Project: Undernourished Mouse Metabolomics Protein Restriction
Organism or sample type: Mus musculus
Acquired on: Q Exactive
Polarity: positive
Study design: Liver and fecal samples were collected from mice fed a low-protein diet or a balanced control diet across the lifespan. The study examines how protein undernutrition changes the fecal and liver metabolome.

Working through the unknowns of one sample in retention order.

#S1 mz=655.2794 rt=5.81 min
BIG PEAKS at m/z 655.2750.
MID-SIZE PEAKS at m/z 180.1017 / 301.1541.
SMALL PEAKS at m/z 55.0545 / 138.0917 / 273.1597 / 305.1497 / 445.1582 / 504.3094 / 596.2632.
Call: Small ions: 138.0917 C8H12NO+, 55.0545 C4H7+.

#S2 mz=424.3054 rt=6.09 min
BIG PEAKS at m/z 406.2662.
MID-SIZE PEAKS at m/z 81.0697 [C6H9+] / 93.0699 [C7H9+] / 95.0855 [C7H11+] / 105.0700 [C8H9+] / 107.0855 [C8H11+] / 119.0856 [C9H11+] / 145.1011 [C11H13+] / 342.2498 / 405.2629.
Call: Ion C24H42NO5+, likely [M+NH4]+ of C24H38O5; structure open. Likely class: Steroids and steroid derivatives.
Candidates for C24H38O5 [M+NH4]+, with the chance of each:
  3-Dehydrocholic acid, CC(CCC(=O)O)C1CCC2C3C(O)CC4CC(=O)CCC4(C)C3CC(O)C12C: 16%
  something else: 84%

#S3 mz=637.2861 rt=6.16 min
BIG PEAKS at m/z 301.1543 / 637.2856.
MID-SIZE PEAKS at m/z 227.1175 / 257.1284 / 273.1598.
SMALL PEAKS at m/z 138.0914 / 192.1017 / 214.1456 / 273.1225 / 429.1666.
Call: Small ions: 138.0914 C8H12NO+. Tentative formulas, best first: C33H41N4O9+ (score 0.11, explains 100%).

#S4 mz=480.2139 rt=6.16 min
BIG PEAKS at m/z 149.0960 [C10H13O+] / 299.1390 [C17H19N2O3+] / 480.2127 [precursor].
MID-SIZE PEAKS at m/z 81.0698 [C6H9+] / 93.0698 [C7H9+] / 150.0992 / 189.1272 [C13H17O+] / 392.1951 [C23H26N3O3+ (C3H4O3 lost)] / 452.2159 [C25H30N3O5+ (CO lost)] / 462.2021 [C26H28N3O5+ (H2O lost)].
Call: Tentative composition C26H30N3O6+.
Candidates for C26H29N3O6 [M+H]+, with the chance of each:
  C=CC1=C(C)C(=Cc2[nH]c(Cc3[nH]c(C=O)c(C)c3CCC(=O)O)c(CCC(=O)O)c2C)NC1=O: 5%
  C=CC1=C(C)C(=O)NC1=Cc1[nH]c(Cc2[nH]c(C=O)c(C)c2CCC(=O)O)c(CCC(=O)O)c1C: 5%
  something else: 90%

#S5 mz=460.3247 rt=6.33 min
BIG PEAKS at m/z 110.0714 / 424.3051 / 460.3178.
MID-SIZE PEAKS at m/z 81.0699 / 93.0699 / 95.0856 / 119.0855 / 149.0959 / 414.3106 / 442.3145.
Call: Losses from the precursor: H2O to 442.3145. Small ions: 149.0959 C10H13O+, 119.0855 C9H11+, 110.0714 C5H8N3+, 95.0856 C7H11+, 93.0699 C7H9+, 81.0699 C6H9+. Commonly read as 110.0714 (histidine immonium), though other structures fit.

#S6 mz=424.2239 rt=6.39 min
BIG PEAKS at m/z 120.0808 [C8H10N+].
MID-SIZE PEAKS at m/z 84.0808 [C5H10N+] / 91.0541 [C7H7+] / 130.0651 [C9H8N+] / 148.0756 [C9H10NO+] / 186.1278 [C13H16N+] / 231.1489 [C14H19N2O+] / 277.1545 [C15H21N2O3+] / 379.2019 [C23H27N2O3+ (CH3NO lost)] / 424.2227 [precursor].
Call: Ion C24H30N3O4+, likely [M+H]+ of C24H29N3O4; structure open. Likely class: Carboxylic acids and derivatives.

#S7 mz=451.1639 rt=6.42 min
BIG PEAKS at m/z 83.0490 [C5H7O+] / 175.0152 [C6H8O4P+] / 451.1632 [precursor].
MID-SIZE PEAKS at m/z 57.0700 [C4H9+] / 117.0099 / 165.0308 [C5H10O4P+] / 331.1293 / 387.1934 / 395.1036 / 433.1540 [C19H31O7P2+ (H2O lost)].
Call: Tentative composition C19H33O8P2+.

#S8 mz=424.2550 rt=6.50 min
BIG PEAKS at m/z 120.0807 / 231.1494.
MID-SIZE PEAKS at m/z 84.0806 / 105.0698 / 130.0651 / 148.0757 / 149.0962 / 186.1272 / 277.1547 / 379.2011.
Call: Small ions: 149.0962 C10H13O+, 130.0651 C9H8N+, 120.0807 C8H10N+, 105.0698 C8H9+, 84.0806 C5H10N+. Commonly read as 130.0651 (indole methylene), 120.0807 (phenylalanine immonium), 84.0806 (lysine or pipecolate immonium), though other structures fit.
